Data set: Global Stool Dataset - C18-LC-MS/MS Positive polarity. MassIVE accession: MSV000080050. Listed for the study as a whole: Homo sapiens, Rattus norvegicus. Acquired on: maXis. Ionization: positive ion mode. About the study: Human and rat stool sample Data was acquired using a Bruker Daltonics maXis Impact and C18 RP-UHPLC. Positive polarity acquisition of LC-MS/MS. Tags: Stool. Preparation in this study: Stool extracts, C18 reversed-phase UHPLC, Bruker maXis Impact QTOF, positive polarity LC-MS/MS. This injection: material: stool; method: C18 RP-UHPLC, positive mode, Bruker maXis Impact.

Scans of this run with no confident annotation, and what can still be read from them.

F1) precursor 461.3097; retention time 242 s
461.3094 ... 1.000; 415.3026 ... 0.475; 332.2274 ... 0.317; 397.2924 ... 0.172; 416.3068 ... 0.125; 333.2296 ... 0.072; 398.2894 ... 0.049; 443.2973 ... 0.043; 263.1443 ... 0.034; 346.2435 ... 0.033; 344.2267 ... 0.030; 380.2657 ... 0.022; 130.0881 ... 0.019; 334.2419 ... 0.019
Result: Neutral losses: CH2O2 to 415.3026, CH2O2 + H2O to 397.2924. No confident formula. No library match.

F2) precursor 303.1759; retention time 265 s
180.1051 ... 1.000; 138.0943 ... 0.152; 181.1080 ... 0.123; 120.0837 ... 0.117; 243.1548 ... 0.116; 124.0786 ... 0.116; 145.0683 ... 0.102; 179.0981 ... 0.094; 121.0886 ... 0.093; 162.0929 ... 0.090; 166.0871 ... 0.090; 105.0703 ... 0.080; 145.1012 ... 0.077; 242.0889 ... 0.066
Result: Neutral losses: C2H4O2 to 243.1548. No confident formula. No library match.

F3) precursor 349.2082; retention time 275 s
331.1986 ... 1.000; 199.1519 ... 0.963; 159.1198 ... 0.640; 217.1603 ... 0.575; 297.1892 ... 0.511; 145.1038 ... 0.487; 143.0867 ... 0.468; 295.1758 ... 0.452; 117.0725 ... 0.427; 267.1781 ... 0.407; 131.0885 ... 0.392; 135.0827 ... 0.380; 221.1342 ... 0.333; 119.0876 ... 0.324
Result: Neutral losses: H2O to 331.1986, 3 H2O to 295.1758. No confident formula. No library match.

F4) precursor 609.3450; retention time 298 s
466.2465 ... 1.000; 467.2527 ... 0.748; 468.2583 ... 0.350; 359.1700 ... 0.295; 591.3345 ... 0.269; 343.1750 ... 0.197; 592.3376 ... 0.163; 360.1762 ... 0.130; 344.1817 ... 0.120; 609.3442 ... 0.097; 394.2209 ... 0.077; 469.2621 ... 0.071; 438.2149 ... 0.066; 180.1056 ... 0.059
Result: Neutral losses: H2O to 591.3345. Candidate ion formulas, none certain: C28H54N2O10P+ (92% of fragment height). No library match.

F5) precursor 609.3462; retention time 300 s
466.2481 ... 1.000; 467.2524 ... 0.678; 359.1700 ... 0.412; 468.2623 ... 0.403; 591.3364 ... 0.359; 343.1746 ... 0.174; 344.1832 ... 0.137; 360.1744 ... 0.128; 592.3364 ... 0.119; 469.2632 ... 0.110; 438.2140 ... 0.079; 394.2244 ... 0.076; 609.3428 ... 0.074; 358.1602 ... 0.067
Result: Neutral losses: H2O to 591.3364. Candidate ion formulas, none certain: C35H49N2O7+ (88% of fragment height). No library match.

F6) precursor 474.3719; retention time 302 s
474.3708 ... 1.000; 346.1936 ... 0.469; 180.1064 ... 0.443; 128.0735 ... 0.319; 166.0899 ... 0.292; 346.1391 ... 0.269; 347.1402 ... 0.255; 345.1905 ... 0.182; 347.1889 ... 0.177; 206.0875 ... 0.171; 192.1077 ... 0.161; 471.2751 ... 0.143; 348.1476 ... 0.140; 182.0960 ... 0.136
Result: No confident formula. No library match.

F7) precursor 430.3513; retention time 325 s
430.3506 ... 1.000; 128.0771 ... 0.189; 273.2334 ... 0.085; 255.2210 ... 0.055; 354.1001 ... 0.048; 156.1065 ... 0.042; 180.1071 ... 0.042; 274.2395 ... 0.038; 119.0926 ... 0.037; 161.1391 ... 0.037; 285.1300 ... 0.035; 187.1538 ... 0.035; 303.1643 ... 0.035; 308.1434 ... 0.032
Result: By mass alone: 161.1391 C6H17N4O+. No confident formula. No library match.

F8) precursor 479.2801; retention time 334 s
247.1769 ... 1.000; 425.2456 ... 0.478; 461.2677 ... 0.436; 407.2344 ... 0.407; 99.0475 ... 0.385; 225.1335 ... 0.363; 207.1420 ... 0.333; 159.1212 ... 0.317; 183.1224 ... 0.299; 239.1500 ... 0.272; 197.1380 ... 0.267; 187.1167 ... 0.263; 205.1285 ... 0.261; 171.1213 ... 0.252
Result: Neutral losses: H2O to 461.2677. No confident formula. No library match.

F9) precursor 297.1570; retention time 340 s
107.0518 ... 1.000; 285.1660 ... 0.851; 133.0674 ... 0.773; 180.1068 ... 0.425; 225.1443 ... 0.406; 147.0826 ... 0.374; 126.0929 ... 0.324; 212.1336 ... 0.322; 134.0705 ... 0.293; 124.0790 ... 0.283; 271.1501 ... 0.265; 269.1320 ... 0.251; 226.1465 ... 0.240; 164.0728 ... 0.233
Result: Ion formula probably C18H21N2O2+. Some main peaks are unassigned, so the spectrum may be mixed.

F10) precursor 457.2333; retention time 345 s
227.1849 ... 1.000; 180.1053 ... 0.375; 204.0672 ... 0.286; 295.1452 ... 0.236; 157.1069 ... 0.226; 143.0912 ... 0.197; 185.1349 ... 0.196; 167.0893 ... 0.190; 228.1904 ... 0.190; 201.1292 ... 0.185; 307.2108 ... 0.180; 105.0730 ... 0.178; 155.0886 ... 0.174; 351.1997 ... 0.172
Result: By mass alone: 157.1069 C6H13N4O+, 143.0912 C5H11N4O+. No confident formula. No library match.

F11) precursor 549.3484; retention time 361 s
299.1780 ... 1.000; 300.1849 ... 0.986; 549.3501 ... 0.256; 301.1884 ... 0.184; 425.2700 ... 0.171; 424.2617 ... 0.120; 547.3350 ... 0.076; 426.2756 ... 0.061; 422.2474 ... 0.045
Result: Ion formula probably C30H49N2O7+. Another ion of the same compound would help confirm this. Confidence 0.52.
Peak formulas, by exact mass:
- m/z 300.1849 C23H24+•
- m/z 549.3501 C30H49N2O7+ (precursor)

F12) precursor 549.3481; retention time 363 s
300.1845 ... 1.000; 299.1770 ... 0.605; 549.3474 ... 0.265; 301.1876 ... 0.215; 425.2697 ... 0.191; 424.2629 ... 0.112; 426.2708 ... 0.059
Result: Ion formula probably C30H49N2O7+. Another ion of the same compound would help confirm this. Confidence 0.60.
Peak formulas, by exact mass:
- m/z 299.1770 C23H23+
- m/z 300.1845 C23H24+•
- m/z 549.3474 C30H49N2O7+ (precursor)

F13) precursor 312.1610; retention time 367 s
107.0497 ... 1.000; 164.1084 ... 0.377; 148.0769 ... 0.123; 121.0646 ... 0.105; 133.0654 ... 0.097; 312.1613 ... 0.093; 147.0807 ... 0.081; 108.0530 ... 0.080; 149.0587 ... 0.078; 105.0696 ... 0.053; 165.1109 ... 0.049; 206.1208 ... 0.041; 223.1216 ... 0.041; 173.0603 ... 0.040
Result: Ion formula probably C16H26NO3S+.

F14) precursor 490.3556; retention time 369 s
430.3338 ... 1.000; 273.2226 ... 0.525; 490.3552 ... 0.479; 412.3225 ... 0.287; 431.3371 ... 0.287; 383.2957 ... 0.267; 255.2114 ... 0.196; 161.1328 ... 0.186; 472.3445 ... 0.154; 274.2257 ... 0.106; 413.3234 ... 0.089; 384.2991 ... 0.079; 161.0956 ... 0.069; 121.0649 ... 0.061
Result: Neutral losses: H2O to 472.3445, C2H4O2 to 430.3338. No confident formula. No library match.

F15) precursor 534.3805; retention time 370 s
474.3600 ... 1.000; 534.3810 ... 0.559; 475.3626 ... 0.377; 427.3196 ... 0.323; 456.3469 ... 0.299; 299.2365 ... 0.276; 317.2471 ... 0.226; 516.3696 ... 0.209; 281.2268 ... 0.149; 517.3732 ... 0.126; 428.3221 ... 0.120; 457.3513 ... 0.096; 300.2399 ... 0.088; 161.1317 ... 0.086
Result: Neutral losses: H2O to 516.3696, C2H4O2 to 474.3600. By mass alone: 161.1317 C12H17+. No confident formula. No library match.

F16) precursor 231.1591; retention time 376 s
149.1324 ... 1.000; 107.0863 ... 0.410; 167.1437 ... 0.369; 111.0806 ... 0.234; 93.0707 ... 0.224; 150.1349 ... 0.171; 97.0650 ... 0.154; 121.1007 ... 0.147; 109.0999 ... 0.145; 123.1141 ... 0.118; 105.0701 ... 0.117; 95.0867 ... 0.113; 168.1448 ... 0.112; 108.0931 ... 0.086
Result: Neutral losses: CH2O2 + H2O to 167.1437. By mass alone: 111.0806 C7H11O+, 109.0999 C8H13+, 97.0650 C6H9O+. No confident formula. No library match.

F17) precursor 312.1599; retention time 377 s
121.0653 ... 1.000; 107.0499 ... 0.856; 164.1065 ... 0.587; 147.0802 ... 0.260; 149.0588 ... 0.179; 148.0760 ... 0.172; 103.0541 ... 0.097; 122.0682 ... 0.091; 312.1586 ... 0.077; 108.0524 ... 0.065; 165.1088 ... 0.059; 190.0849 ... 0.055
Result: By mass alone: 164.1065 C10H14NO+, 103.0541 C8H7+. No confident formula. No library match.

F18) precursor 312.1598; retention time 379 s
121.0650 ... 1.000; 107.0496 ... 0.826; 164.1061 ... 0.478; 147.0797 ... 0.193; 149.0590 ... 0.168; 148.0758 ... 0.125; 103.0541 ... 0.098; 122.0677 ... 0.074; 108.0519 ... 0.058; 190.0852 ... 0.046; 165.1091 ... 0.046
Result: By mass alone: 164.1061 C10H14NO+, 103.0541 C8H7+. No confident formula. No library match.

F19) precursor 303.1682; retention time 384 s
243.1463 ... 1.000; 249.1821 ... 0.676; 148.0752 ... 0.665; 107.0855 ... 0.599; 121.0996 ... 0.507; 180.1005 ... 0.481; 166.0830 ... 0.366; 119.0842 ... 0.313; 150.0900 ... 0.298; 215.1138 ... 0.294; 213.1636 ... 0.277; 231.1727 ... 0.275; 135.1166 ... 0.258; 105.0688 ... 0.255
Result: [M+H]+ of C17H22N2O3; a weak lead is CCC1=C(C)C(=O)NC1=Cc1[nH]c(C)c(CCC(=O)O)c1C or something close to it. Likely class: Tetrapyrroles and derivatives. This scan alone may not settle the call. Confidence 0.51.
Peak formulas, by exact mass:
- m/z 105.0688 C8H9+ (loss of C9H14N2O3)
- m/z 107.0855 C8H11+ (loss of C9H12N2O3)
- m/z 119.0842 C9H11+ (loss of C8H12N2O3)
- m/z 121.0996 C9H13+ (loss of C8H10N2O3)
- m/z 135.1166 C10H15+ (loss of C7H8N2O3)
- m/z 148.0752 C9H10NO+ (loss of C8H13NO2)
- m/z 150.0900 C9H12NO+ (loss of C8H11NO2)
- m/z 180.1005 C10H14NO2+ (loss of C7H9NO)
- m/z 231.1727 C16H23O+ (loss of CN2O2)
- m/z 243.1463 C15H19N2O+ (loss of C2H4O2)
Possible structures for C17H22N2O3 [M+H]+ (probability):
- CCC1=C(C)C(=O)NC1=Cc1[nH]c(C)c(CCC(=O)O)c1C (18%)
- CCC1=C(CC)C(=Cc2[nH]cc(CCC(=O)O)c2C)NC1=O (4%)
- CCC1=C(C)C(=O)NC1=Cc1cc(C)c(CCCC(=O)O)[nH]1 (3%)
- not listed (75%)

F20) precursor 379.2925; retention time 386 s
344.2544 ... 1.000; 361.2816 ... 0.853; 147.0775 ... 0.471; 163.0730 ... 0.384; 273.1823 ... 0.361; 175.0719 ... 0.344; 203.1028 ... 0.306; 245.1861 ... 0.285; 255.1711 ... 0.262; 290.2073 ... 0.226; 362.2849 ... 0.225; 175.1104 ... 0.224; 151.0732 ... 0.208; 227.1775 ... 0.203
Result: Ion formula probably C22H39N2O3+. This scan alone may not settle the call.

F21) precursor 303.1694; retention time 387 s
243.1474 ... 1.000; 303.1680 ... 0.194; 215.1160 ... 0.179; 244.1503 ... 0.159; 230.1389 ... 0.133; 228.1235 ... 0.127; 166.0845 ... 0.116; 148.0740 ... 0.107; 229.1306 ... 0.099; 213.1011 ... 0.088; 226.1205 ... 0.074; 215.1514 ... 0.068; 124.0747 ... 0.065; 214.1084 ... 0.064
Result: [M+H]+ of C17H22N2O3; a weak lead is CCC1=C(C)C(=O)NC1=Cc1[nH]c(C)c(CCC(=O)O)c1C or something close to it. Likely class: Tetrapyrroles and derivatives. Confidence 0.52.
Peak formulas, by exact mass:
- m/z 124.0747 C7H10NO+ (loss of C10H13NO2)
- m/z 148.0740 C9H10NO+ (loss of C8H13NO2)
- m/z 166.0845 C9H12NO2+ (loss of C8H11NO)
- m/z 213.1011 C13H13N2O+ (loss of C4H10O2)
- m/z 215.1160 C13H15N2O+ (loss of C4H8O2)
- m/z 215.1514 C14H19N2+ (loss of C3H4O3)
- m/z 226.1205 C15H16NO+ (loss of C2H7NO2)
- m/z 228.1235 C14H16N2O+•
- m/z 229.1306 C14H17N2O+ (loss of C3H6O2)
- m/z 230.1389 C14H18N2O+•
- m/z 243.1474 C15H19N2O+ (loss of C2H4O2)
- m/z 303.1680 C17H23N2O3+ (precursor)
Possible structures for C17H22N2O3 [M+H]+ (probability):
- CCC1=C(C)C(=O)NC1=Cc1[nH]c(C)c(CCC(=O)O)c1C (10%)
- CCC1=C(CC)C(=Cc2[nH]cc(CCC(=O)O)c2C)NC1=O (4%)
- CCC1=C(C)C(=O)NC1=Cc1cc(C)c(CCCC(=O)O)[nH]1 (3%)
- not listed (83%)

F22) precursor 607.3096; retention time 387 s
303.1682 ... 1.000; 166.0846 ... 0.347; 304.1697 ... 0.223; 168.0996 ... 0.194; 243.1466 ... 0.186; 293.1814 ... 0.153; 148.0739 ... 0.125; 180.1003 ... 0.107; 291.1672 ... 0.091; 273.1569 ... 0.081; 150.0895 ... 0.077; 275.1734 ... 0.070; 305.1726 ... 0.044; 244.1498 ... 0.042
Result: Ion formula probably C33H43N4O7+. Likely class: Tetrapyrroles and derivatives. Confidence 0.83.
Peak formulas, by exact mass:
- m/z 148.0739 C9H10NO+
- m/z 150.0895 C9H12NO+
- m/z 166.0846 C9H12NO2+
- m/z 180.1003 C10H14NO2+
- m/z 243.1466 C15H19N2O+
- m/z 273.1569 C16H21N2O2+
- m/z 275.1734 C16H23N2O2+
- m/z 291.1672 C16H23N2O3+
- m/z 303.1682 C17H23N2O3+

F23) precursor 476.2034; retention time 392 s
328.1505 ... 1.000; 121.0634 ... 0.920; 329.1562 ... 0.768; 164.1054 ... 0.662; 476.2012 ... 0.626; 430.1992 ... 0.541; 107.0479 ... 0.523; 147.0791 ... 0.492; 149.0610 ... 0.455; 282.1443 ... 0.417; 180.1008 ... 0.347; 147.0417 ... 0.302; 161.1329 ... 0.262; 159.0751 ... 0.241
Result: Ion formula probably C28H30NO6+. Confidence 0.80.
Peak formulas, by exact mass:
- m/z 107.0479 C7H7O+
- m/z 121.0634 C8H9O+
- m/z 147.0791 C10H11O+
- m/z 164.1054 C10H14NO+
- m/z 180.1008 C10H14NO2+
- m/z 282.1443 C15H22O5+•
- m/z 328.1505 C19H22NO4+ (loss of C9H8O2)
- m/z 430.1992 C27H28NO4+ (loss of CH2O2)
- m/z 476.2012 C28H30NO6+ (precursor)

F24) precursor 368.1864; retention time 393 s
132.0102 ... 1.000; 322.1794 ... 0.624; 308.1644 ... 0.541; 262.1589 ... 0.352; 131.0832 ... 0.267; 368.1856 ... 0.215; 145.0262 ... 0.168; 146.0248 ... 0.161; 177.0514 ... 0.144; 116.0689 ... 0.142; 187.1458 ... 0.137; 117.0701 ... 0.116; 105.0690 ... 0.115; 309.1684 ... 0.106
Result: Likely formula C19H29NO4S ([M+H]+, ion C19H30NO4S+). Confidence 0.88.
Peak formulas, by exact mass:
- m/z 105.0690 C8H9+
- m/z 116.0689 C5H10NO2+
- m/z 132.0102 C4H6NO2S+
- m/z 187.1458 C14H19+ (loss of C5H11NO4S)
- m/z 262.1589 C16H24NS+ (loss of C3H6O4)
- m/z 308.1644 C17H26NO2S+ (loss of C2H4O2)
- m/z 322.1794 C18H28NO2S+ (loss of CH2O2)
- m/z 368.1856 C19H30NO4S+ (precursor)

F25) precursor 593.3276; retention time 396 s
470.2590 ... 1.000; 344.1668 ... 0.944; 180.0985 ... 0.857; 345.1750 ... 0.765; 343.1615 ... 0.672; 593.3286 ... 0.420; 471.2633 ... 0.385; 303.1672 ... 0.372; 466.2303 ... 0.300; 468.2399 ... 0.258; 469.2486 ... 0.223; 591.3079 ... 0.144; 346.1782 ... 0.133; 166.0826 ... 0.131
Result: Likely formula C33H44N4O6 ([M+H]+, ion C33H45N4O6+). Likely class: Tetrapyrroles and derivatives. This scan alone may not settle the call. Confidence 0.80.
Peak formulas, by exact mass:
- m/z 303.1672 C17H23N2O3+
- m/z 343.1615 C19H23N2O4+
- m/z 344.1668 C14H24N4O6+•
- m/z 345.1750 C14H25N4O6+
- m/z 466.2303 C26H32N3O5+ (loss of C7H13NO)
- m/z 468.2399 C30H32N2O3+•
- m/z 470.2590 C26H36N3O5+ (loss of C7H9NO)
- m/z 593.3286 C33H45N4O6+ (precursor)
Possible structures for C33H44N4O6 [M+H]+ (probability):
- CCC1=C(C)C(=O)NC1CC1=NC(=Cc2[nH]c(CC3NC(=O)C(CC)C3C)c(C)c2CCC(=O)O)C(CCC(=O)O)=C1C (in silico) (10%)
- CCC=C(C)C(Cc1[nH]c(C=C2N=C(CC3NC(=O)C(C)=C3CC)C(C)=C2CCC(=O)O)c(CCC(=O)O)c1C)NC=O (3%)
- not listed (87%)

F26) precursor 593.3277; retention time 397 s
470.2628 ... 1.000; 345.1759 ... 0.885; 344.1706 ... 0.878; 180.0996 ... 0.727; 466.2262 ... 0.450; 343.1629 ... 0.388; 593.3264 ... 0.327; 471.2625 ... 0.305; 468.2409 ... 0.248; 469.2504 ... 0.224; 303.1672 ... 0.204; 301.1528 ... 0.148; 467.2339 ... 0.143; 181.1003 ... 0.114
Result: Likely formula C33H44N4O6 ([M+H]+, ion C33H45N4O6+). Likely class: Tetrapyrroles and derivatives. This scan alone may not settle the call. Confidence 0.81.
Peak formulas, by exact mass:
- m/z 180.0996 C10H14NO2+
- m/z 301.1528 C17H21N2O3+
- m/z 303.1672 C17H23N2O3+
- m/z 343.1629 C19H23N2O4+
- m/z 344.1706 C19H24N2O4+•
- m/z 345.1759 C14H25N4O6+
- m/z 471.2625 C30H35N2O3+ (loss of C3H10N2O3)
- m/z 593.3264 C33H45N4O6+ (precursor)
Possible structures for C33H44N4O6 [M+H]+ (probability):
- CCC1=C(C)C(=O)NC1CC1=NC(=Cc2[nH]c(CC3NC(=O)C(CC)C3C)c(C)c2CCC(=O)O)C(CCC(=O)O)=C1C (in silico) (10%)
- CCC=C(C)C(Cc1[nH]c(C=C2N=C(CC3NC(=O)C(C)=C3CC)C(C)=C2CCC(=O)O)c(CCC(=O)O)c1C)NC=O (3%)
- not listed (87%)

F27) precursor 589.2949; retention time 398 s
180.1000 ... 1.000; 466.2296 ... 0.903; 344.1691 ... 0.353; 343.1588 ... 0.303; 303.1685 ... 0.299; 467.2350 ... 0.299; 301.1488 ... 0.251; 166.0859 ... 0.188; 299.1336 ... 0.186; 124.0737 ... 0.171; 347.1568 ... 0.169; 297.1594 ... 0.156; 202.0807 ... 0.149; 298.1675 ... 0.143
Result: Likely formula C33H40N4O6 ([M+H]+, ion C33H41N4O6+). This scan alone may not settle the call. Confidence 0.73.
Peak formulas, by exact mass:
- m/z 124.0737 C5H8N4+•
- m/z 166.0859 C9H12NO2+
- m/z 180.1000 C10H14NO2+
- m/z 202.0807 C7H12N3O4+
- m/z 297.1594 C18H21N2O2+
- m/z 298.1675 C23H22+•
- m/z 299.1336 C12H19N4O5+
- m/z 301.1488 C12H21N4O5+
- m/z 303.1685 C17H23N2O3+
- m/z 343.1588 C14H23N4O6+
- m/z 344.1691 C19H24N2O4+•
- m/z 347.1568 C18H23N2O5+
- m/z 466.2296 C26H32N3O5+ (loss of C7H9NO)
Possible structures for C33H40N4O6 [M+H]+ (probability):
- C=CC1=C(C)C(CC2=NC(=Cc3[nH]c(CC4NC(=O)C(C)=C4CC)c(C)c3CCC(=O)O)C(CCC(=O)O)=C2C)NC1=O (29%)
- C=CC1=C(C)C(=O)NC1CC1=NC(=Cc2[nH]c(CC3NC(=O)C(CC)=C3C)c(C)c2CCC(=O)O)C(CCC(=O)O)=C1C (4%)
- not listed (67%)

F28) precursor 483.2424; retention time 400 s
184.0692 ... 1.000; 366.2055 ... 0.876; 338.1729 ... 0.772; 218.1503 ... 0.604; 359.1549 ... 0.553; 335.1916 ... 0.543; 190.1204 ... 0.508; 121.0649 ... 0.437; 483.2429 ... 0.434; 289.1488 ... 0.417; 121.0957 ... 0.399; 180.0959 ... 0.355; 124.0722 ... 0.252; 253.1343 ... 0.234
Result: By mass alone: 121.0957 C4H13N2O2+. No confident formula. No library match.

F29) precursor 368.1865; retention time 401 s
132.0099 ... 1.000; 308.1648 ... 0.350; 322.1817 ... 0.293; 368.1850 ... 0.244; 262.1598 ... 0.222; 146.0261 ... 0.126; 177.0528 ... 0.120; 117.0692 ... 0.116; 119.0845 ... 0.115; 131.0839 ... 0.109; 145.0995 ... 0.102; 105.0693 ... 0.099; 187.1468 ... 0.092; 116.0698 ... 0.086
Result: Likely formula C19H29NO4S ([M+H]+, ion C19H30NO4S+). Confidence 0.89.
Peak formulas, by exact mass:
- m/z 105.0693 C8H9+
- m/z 116.0698 C5H10NO2+
- m/z 117.0692 C9H9+
- m/z 119.0845 C9H11+
- m/z 131.0839 C10H11+
- m/z 132.0099 C4H6NO2S+
- m/z 145.0995 C11H13+
- m/z 146.0261 C5H8NO2S+
- m/z 177.0528 C10H9O3+ (loss of C9H21NOS)
- m/z 187.1468 C14H19+ (loss of C5H11NO4S)
- m/z 262.1598 C16H24NS+ (loss of C3H6O4)
- m/z 308.1648 C17H26NO2S+ (loss of C2H4O2)
- m/z 322.1817 C18H28NO2S+ (loss of CH2O2)
- m/z 368.1850 C19H30NO4S+ (precursor)
